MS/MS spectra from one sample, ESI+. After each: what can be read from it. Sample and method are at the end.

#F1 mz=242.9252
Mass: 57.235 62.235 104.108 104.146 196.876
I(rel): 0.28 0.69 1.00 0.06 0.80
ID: Likely inorganic or metal-containing ion. This scan alone may not settle the call. (p = 0.78). Elutes at 1.5 min.

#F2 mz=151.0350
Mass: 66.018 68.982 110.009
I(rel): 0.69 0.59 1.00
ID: Tentative composition C3H7N2O5+. This ion alone may not settle the call. (p = 0.71). Elutes at 1.3 min.
Assigned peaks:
- 110.009 CH4NO5+ (loss of C2H3N)

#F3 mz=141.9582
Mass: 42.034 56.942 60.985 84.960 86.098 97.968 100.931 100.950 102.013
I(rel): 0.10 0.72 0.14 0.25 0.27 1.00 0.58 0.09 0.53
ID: Likely inorganic or metal-containing ion. (p = 0.80). Elutes at 0.5 min.

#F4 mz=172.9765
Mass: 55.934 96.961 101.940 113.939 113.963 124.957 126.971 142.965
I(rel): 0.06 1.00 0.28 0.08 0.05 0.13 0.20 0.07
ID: Likely inorganic or metal-containing ion. (p = 0.80). Elutes at 2.0 min.

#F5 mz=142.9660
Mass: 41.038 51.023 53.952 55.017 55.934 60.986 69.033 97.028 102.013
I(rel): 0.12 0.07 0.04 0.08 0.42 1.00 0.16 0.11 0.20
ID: Tentative composition C3H5Cl2O2+. Much of the strong signal is not assigned to this ion. Elutes at 0.1 min.

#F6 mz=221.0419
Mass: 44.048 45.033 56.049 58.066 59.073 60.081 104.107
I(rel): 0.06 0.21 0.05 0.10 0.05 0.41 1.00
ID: Ion formula C6H14KO6+; adduct and structure open. This ion alone may not settle the call. Much of the strong signal is not assigned to this ion. Elutes at 1.5 min.

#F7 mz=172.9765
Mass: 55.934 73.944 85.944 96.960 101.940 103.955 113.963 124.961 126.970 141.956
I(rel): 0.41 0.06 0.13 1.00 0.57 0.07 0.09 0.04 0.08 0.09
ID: Likely inorganic or metal-containing ion. (p = 0.80). Elutes at 1.3 min.

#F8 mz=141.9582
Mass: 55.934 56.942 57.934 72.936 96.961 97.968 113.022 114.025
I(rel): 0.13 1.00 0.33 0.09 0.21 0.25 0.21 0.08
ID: Likely inorganic or metal-containing ion. (p = 0.80). Elutes at 0.1 min.

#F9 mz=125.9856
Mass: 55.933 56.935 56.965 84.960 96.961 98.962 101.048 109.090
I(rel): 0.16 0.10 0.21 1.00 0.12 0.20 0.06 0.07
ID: Likely inorganic or metal-containing ion. (p = 0.80). Elutes at 0.6 min.

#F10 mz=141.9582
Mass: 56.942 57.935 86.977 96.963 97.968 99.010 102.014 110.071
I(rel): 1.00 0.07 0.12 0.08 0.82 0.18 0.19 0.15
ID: Likely inorganic or metal-containing ion. (p = 0.80). Elutes at 0.9 min.

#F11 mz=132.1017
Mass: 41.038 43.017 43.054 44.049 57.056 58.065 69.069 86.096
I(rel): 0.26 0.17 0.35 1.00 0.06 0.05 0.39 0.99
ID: Tentatively Isoleucine, CCC(C)C(N)C(=O)O or a related isomer (C6H13NO2, [M+H]+). (p = 0.66). Elutes at 1.7 min.
Possible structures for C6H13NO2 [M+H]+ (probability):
- Isoleucine, CCC(C)C(N)C(=O)O: 0.66
- Leucine, CC(C)CC(N)C(=O)O: 0.16
- other: 0.18
Assigned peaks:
- 86.096 C5H12N+ (loss of CH2O2)
- 69.069 C5H9+ (loss of CH5NO2)
- 58.065 C3H8N+ (loss of C3H6O2)
- 44.049 C2H6N+ (loss of C4H8O2)
- 43.054 C3H7+ (loss of C3H7NO2)
- 43.017 C2H3O+ (loss of C4H11NO)
- 41.038 C3H5+ (loss of C3H9NO2)

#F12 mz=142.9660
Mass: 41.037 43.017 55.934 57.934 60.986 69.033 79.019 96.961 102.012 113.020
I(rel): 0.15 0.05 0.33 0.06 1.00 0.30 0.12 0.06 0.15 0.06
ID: Tentative composition C3H5Cl2O2+. Much of the strong signal is not assigned to this ion. Elutes at 1.1 min.

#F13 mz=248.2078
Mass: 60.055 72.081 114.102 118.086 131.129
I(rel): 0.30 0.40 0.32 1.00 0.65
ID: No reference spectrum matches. Formula candidates: C10H26N5O2+, score 0.69. Top candidate: [M+H]+ of C10H25N5O2. If C10H26N5O2+: fragment formulas: 131.129 C5H15N4+, 118.086 C5H12NO2+, 114.102 C5H12N3+, 72.081 C4H10N+. Elutes at 1.4 min.

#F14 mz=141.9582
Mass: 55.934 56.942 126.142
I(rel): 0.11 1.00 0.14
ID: Likely inorganic or metal-containing ion. This scan alone may not settle the call. (p = 0.78). Elutes at 0.9 min.

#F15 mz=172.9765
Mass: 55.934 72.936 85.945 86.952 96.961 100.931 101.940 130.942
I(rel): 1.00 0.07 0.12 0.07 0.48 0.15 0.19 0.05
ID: Likely inorganic or metal-containing ion. (p = 0.80). Elutes at 0.6 min.

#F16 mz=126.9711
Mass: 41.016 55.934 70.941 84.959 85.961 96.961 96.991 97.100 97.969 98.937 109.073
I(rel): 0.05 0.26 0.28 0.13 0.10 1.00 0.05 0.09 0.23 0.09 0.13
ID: Reads as iron adduct ion (FeC3H5NO+). (p = 0.95). Elutes at 0.6 min.

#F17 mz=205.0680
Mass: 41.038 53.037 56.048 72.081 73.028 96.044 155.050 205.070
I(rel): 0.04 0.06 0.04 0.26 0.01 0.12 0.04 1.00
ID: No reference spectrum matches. No confident formula. By mass alone: 96.044 C5H6NO+, 41.038 C3H5+. Elutes at 1.6 min.

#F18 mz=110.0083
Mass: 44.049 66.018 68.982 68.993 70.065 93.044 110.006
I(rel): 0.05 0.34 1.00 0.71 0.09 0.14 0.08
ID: Tentative composition CH4NO5+. Much of the strong signal is not assigned to this ion. Elutes at 1.4 min.

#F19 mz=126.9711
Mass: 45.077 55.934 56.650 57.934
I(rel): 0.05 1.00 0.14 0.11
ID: Tentative composition C3H5Cl2O+. This scan alone may not settle the call. Much of the strong signal is not assigned to this ion. Elutes at 1.1 min.

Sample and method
Organism: Aspergillus section Flavi
Mass spectrometer: Agilent Quadrupole Time-of-Flight LC/MS
Study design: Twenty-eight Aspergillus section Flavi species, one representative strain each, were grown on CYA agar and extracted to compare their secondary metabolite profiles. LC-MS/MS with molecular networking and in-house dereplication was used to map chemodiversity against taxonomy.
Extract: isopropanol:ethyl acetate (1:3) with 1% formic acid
Material: agar culture plugs
Medium: Czapek yeast agar (CYA)
Time: 7 days
Study: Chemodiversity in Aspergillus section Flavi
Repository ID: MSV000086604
